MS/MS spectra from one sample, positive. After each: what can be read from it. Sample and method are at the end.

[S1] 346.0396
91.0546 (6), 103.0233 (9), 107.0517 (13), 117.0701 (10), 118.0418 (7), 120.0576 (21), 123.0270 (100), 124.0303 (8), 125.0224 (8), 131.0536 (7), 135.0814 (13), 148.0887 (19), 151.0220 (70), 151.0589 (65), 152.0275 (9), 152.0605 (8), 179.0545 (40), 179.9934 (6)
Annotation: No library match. Formula: undetermined. Small ions: 117.0701 C9H9+, 91.0546 C7H7+. Elutes at 8.0 min.

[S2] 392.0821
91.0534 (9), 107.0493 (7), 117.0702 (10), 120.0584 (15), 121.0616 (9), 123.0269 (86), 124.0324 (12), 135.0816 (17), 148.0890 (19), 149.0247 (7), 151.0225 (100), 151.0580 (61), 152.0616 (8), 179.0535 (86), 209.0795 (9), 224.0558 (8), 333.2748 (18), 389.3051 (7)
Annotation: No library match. Formula: undetermined. Small ions: 117.0702 C9H9+. Elutes at 8.1 min.

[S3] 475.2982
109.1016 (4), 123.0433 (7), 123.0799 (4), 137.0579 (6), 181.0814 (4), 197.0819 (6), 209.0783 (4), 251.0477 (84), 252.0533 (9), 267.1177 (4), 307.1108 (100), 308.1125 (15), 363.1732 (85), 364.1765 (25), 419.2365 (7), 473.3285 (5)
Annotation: Likely formula C28H43O4P ([M+H]+, ion C28H44O4P+). Class: Organic phosphoric acids and derivatives. Elutes at 8.3 min.
Assigned peaks: 109.1016: C8H13+; 251.0477: C12H12O4P+; 307.1108: C16H20O4P+ (loss of C12H24); 363.1732: C20H28O4P+ (loss of C8H16); 419.2365: C24H36O4P+ (loss of C4H8)
Candidates for C28H43O4P [M+H]+, with the chance of each: bis(2,4-ditert-butylphenyl) hydrogen phosphate, CC(C)(C)c1ccc(OP(=O)(O)Oc2ccc(C(C)(C)C)cc2C(C)(C)C)c(C(C)(C)C)c1 (0.30); bis(2,6-ditert-butylphenyl) hydrogen phosphate, CC(C)(C)c1cccc(C(C)(C)C)c1OP(=O)(O)Oc1c(C(C)(C)C)cccc1C(C)(C)C (0.07); CC(C)(C)CC(C)(C)c1ccc(OP(=O)(O)Oc2ccc(C(C)(C)CC(C)(C)C)cc2)cc1 (0.04); bis(3,5-ditert-butylphenyl) hydrogen phosphate, CC(C)(C)c1cc(OP(=O)(O)Oc2cc(C(C)(C)C)cc(C(C)(C)C)c2)cc(C(C)(C)C)c1 (0.03); not listed (0.56)

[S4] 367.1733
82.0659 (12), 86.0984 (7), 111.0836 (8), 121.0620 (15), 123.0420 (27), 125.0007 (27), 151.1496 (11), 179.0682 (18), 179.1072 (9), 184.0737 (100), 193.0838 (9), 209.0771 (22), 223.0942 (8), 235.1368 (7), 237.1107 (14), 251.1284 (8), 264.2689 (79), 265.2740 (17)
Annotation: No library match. Formula: undetermined. Small ions: 151.1496 C11H19+, 82.0659 C5H8N+. Elutes at 8.4 min.

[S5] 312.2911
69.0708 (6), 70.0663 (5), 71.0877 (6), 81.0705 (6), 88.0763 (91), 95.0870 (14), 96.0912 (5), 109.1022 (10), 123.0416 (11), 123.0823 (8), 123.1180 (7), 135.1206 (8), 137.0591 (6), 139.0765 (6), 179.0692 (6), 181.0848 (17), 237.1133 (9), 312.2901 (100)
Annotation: Ion formula C19H38NO2+; adduct and structure open. A better scan would help confirm this. Elutes at 8.5 min.
Assigned peaks: 69.0708: C5H9+; 70.0663: C4H8N+; 81.0705: C6H9+; 88.0763: C4H10NO+; 95.0870: C7H11+; 109.1022: C8H13+; 123.1180: C9H15+ (loss of C10H23NO2); 139.0765: C8H11O2+ (loss of C11H27N); 312.2901: C19H38NO2+ (precursor)

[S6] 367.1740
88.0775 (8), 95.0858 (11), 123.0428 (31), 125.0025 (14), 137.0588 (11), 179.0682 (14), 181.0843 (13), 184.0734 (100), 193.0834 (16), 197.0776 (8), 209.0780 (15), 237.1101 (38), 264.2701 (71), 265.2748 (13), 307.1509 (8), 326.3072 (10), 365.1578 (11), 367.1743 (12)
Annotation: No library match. Formula: undetermined. Small ions: 95.0858 C7H11+. Elutes at 8.9 min.

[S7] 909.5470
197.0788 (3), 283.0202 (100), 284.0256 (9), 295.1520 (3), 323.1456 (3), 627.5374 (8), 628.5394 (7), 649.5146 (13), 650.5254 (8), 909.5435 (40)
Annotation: Likely formula C47H83O13P ([M+Na]+, ion C47H83NaO13P+). Class: Glycerophospholipids. Elutes at 9.1 min.
Assigned peaks: 283.0202: C6H13NaO9P+; 909.5435: C47H83NaO13P+ (precursor)

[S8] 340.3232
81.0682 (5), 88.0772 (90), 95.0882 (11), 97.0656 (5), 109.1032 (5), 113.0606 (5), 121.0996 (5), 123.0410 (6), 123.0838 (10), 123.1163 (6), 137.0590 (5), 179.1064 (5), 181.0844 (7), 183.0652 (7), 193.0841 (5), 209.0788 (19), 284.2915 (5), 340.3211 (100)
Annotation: Best ion formula, uncertain: C21H42NO2+. A better scan would help confirm this. Elutes at 9.1 min.
Assigned peaks: 88.0772: C4H10NO+; 97.0656: C6H9O+; 113.0606: C6H9O2+; 340.3211: C21H42NO2+ (precursor)

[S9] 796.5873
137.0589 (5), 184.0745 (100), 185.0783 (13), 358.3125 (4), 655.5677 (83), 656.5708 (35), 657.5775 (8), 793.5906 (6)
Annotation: Ion formula C45H83NO8P+; adduct and structure open. A better scan would help confirm this. Elutes at 9.2 min.
Assigned peaks: 184.0745: C5H15NO4P+; 655.5677: C43H75O4+ (loss of C2H8NO4P)

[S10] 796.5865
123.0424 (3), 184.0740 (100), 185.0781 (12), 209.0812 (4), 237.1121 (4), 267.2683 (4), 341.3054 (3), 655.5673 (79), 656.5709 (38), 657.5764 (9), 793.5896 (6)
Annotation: Ion formula C45H83NO8P+; adduct and structure open. A better scan would help confirm this. Elutes at 9.2 min.
Assigned peaks: 184.0740: C5H15NO4P+; 655.5673: C43H75O4+ (loss of C2H8NO4P)

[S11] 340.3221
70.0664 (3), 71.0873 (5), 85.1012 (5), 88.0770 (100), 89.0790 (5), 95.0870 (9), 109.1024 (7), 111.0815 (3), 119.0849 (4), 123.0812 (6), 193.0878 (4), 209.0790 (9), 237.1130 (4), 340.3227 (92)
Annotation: Likely formula C21H41NO2 ([M+H]+, ion C21H42NO2+). Elutes at 9.2 min.
Assigned peaks: 85.1012: C6H13+; 88.0770: C4H10NO+; 95.0870: C7H11+; 109.1024: C8H13+; 340.3227: C21H42NO2+ (precursor)
Candidates for C21H41NO2 [M+H]+, with the chance of each: 1-morpholin-4-ylheptadecan-1-one, CCCCCCCCCCCCCCCCC(=O)N1CCOCC1 (0.28); not listed (0.72)

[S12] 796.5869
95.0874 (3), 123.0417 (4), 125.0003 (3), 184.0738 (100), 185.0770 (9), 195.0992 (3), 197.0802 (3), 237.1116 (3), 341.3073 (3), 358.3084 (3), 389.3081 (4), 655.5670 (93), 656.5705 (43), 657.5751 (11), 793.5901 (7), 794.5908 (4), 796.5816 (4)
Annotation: Ion formula C45H83NO8P+; adduct and structure open. A better scan would help confirm this. Elutes at 9.2 min.
Assigned peaks: 184.0738: C5H15NO4P+; 655.5670: C43H75O4+ (loss of C2H8NO4P); 796.5816: C45H83NO8P+ (precursor)

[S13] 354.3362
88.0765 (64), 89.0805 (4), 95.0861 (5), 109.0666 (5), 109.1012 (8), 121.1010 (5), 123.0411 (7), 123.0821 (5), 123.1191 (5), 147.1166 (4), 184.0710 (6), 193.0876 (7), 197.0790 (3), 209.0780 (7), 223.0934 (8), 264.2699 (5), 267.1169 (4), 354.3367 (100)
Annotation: Likely formula C22H43NO2 ([M+H]+, ion C22H44NO2+). Elutes at 9.5 min.
Assigned peaks: 88.0765: C4H10NO+; 95.0861: C7H11+; 109.1012: C8H13+; 121.1010: C9H13+; 264.2699: C18H34N+ (loss of C4H10O2); 354.3367: C22H44NO2+ (precursor)

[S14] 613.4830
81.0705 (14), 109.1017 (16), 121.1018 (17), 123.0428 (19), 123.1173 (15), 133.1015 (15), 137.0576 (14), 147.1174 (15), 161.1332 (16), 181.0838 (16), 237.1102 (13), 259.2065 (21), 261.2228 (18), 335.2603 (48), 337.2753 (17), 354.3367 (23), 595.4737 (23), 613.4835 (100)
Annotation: Best ion formula, uncertain: C39H65O5+. Elutes at 9.5 min.

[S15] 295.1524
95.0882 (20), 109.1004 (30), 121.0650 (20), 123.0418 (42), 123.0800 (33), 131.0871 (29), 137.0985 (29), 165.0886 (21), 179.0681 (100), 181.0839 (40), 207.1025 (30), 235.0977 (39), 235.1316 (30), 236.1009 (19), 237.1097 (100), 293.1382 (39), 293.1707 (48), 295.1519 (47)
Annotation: Best ion formula, uncertain: C14H24NaO5+. The call may need more than this one scan. Elutes at 9.5 min.
Assigned peaks: 121.0650: C8H9O+ (loss of C6H15NaO4); 131.0871: C10H11+ (loss of C4H13NaO5); 165.0886: C8H14NaO2+ (loss of C6H10O3); 179.0681: C8H12NaO3+ (loss of C6H12O2); 181.0839: C8H14NaO3+ (loss of C6H10O2); 207.1025: C12H15O3+ (loss of C2H9NaO2); 235.1316: C12H20NaO3+ (loss of C2H4O2); 295.1519: C14H24NaO5+ (precursor)
Candidates for C14H24O5 [M+Na]+, with the chance of each: CC(=O)OC1CC(C(C)(C)O)C(OC(C)=O)CC1C (0.20); CC(=O)OCC(C)C1OCC(OC(C)=O)C(C)C1C (0.03); CCC1(C(C)C)OC(OC(C)=O)C(OC(C)=O)C1C (0.03); not listed (0.74)

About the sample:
Source given for the study: food metagenome
MS platform: maXis
Preparation in this study: Ethanol extraction; C18 reversed-phase UHPLC; Bruker maXis Impact QTOF, positive polarity, LC-MS and LC-MS/MS.
Run details: food: Green fried plaintain; material: food; method: C18 RP-UHPLC, maXis Impact, positive mode; setting: Amazon food; extract: ethanol
Study: UrbanizationGradient Foods
MassIVE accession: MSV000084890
